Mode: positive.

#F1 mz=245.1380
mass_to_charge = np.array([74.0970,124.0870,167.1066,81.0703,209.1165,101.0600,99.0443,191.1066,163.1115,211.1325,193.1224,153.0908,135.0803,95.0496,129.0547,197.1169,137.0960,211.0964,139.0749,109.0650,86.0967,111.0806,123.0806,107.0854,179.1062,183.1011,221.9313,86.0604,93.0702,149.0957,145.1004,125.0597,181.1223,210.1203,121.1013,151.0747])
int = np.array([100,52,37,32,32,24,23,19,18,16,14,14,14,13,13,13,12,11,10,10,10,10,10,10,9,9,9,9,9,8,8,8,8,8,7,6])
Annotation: The ion is C12H21O5+. A better scan would help confirm this. Confidence 0.98. tR 2.3 min.
Peak assignments: 81.0703 C6H9+; 93.0702 C7H9+; 95.0496 C6H7O+; 99.0443 C5H7O2+; 101.0600 C5H9O2+; 107.0854 C8H11+; 109.0650 C7H9O+; 111.0806 C7H11O+; 121.1013 C9H13+; 123.0806 C8H11O+; 125.0597 C7H9O2+; 129.0547 C6H9O3+; 135.0803 C9H11O+; 137.0960 C9H13O+; 139.0749 C8H11O2+; 145.1004 C11H13+; 149.0957 C10H13O+ (C2H8O4 lost); 151.0747 C9H11O2+ (C3H10O3 lost); 153.0908 C9H13O2+ (C3H8O3 lost); 163.1115 C11H15O+ (CH6O4 lost); 167.1066 C10H15O2+ (C2H6O3 lost); 179.1062 C11H15O2+ (CH6O3 lost); 181.1223 C11H17O2+ (CH2O2 + H2O lost); 183.1011 C10H15O3+ (C2H6O2 lost); 191.1066 C12H15O2+ (3 H2O lost); 197.1169 C11H17O3+ (CH4O2 lost); 209.1165 C12H17O3+ (2 H2O lost); 211.0964 C11H15O4+ (CH6O lost)

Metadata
Species: Homo sapiens
Instrument: Q Exactive
Study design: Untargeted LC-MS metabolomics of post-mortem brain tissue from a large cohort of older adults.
Material: brain tissue
Dataset: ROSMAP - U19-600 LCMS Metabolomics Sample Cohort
